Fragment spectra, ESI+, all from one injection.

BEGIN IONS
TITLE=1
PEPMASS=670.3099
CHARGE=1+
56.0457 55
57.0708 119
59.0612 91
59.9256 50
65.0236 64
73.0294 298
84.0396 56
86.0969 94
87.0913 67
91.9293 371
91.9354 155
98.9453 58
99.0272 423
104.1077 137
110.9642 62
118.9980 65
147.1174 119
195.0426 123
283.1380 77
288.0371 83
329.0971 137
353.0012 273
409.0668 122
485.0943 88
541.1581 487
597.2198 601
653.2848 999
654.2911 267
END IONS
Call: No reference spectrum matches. Formula candidates: C33H44N5O10+ (82% of fragment height). Mass differences fit NH3 to 653.2848. By mass alone: 104.1077 C5H14NO+, 87.0913 C4H11N2+, 86.0969 C5H12N+, 73.0294 C3H5O2+, 59.0612 C2H7N2+, 57.0708 C4H9+. It comes off at 315 s.

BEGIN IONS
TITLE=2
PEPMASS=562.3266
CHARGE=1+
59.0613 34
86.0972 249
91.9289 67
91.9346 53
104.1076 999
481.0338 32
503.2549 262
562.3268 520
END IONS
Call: Tentatively the lipid LPC 18:0 (C26H54NO7P, [M+K]+). (p = 0.56). It comes off at 310 s.
Fragment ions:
- 562.3268: C26H54KNO7P+ (precursor)
- 503.2549: C23H45KO7P+ loss of C3H9N
- 104.1076: C5H14NO+
- 86.0972: C5H12N+

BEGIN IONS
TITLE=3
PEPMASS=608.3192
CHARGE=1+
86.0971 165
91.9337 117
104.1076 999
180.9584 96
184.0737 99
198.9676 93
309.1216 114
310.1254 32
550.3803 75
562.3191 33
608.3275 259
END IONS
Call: Best ion formula, uncertain: C28H51NO11P+. (p = 0.65). It comes off at 310 s.
Fragment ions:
- 608.3275: C28H51NO11P+ (precursor)
- 184.0737: C5H15NO4P+
- 104.1076: C5H14NO+
- 86.0971: C5H12N+
Chance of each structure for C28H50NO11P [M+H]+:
- 2-(prostaglandin G2)-glycero-3-phosphocholine, CCCCCC(C=CC1C2CC(OO2)C1CC=CCCCC(=O)OC(CO)COP(=O)([O-])OCC[N+](C)(C)C)OO: 25%
- CCCCCC(O)C=CC1C(O)CC(O)C1CC=CCC(=O)OC(COC(C)=O)COP(=O)([O-])OCC[N+](C)(C)C: 6%
- CCCCCC(O)C=CC1C(O)CC(O)C1CC=CCC(=O)OCC(COP(=O)([O-])OCC[N+](C)(C)C)OC(C)=O: 5%
- none of these: 64%

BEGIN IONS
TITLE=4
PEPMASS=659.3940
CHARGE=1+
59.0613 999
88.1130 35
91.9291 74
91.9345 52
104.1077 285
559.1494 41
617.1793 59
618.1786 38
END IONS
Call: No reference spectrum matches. Formula: undetermined. By mass alone: 104.1077 C5H14NO+, 59.0613 C2H7N2+. Possible markers: 104.1077 (choline). It comes off at 310 s.

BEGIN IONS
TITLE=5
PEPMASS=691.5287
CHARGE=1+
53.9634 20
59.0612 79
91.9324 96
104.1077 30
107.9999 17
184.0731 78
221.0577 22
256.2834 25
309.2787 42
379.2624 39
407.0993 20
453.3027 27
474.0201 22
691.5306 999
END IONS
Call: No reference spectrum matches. Formula: undetermined. By mass alone: 104.1077 C5H14NO+, 59.0612 C2H7N2+. Possible markers: 104.1077 (choline). It comes off at 317 s.

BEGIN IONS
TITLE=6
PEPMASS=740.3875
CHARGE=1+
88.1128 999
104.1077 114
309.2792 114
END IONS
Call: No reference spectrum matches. Formula: undetermined. By mass alone: 104.1077 C5H14NO+, 88.1128 C5H14N+. It comes off at 315 s.

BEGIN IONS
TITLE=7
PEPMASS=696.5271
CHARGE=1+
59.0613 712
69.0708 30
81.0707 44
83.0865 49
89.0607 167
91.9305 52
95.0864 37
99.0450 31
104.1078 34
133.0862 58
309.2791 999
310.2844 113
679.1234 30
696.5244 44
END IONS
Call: Tentatively CCCCCCCCC=CCCCCCCCC(=O)OCCOCCOCCOCCOCCOCCOCCOCCOCCO or a related isomer (C36H70O11, [M+NH4]+). Likely class: Fatty Acyls. (p = 0.57). It comes off at 313 s.
Fragment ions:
- 696.5244: C36H74NO11+ (precursor)
- 309.2791: C20H37O2+
- 133.0862: C6H13O3+
- 89.0607: C4H9O2+
- 83.0865: C6H11+
- 81.0707: C6H9+
Chance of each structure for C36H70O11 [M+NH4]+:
- CCCCCCCCC=CCCCCCCCC(=O)OCCOCCOCCOCCOCCOCCOCCOCCOCCO: 57%
- none of these: 43%

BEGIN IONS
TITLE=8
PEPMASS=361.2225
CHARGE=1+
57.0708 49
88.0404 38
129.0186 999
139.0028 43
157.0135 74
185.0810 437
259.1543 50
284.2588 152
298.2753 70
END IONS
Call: [M+H]+ of C18H32O7; probably Tributyl citrate, CCCCOC(=O)CC(O)(CC(=O)OCCCC)C(=O)OCCCC or a near isomer. (p = 0.89). It comes off at 315 s.
Fragment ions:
- 259.1543: C13H23O5+
- 185.0810: C9H13O4+
- 157.0135: C6H5O5+
- 129.0186: C5H5O4+
- 57.0708: C4H9+
Chance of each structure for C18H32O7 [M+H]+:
- Tributyl citrate, CCCCOC(=O)CC(O)(CC(=O)OCCCC)C(=O)OCCCC: 45%
- tris(2-methylpropyl) 2-hydroxypropane-1,2,3-tricarboxylate, CC(C)COC(=O)CC(O)(CC(=O)OCC(C)C)C(=O)OCC(C)C: 5%
- none of these: 50%

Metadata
Organism: Homo sapiens
Mass spectrometer: Q-Exactive
Preparation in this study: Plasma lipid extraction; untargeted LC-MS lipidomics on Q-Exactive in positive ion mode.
Material: plasma
Clinical group: early-stage lung cancer
Method: positive mode LC-MS, Q-Exactive
Project: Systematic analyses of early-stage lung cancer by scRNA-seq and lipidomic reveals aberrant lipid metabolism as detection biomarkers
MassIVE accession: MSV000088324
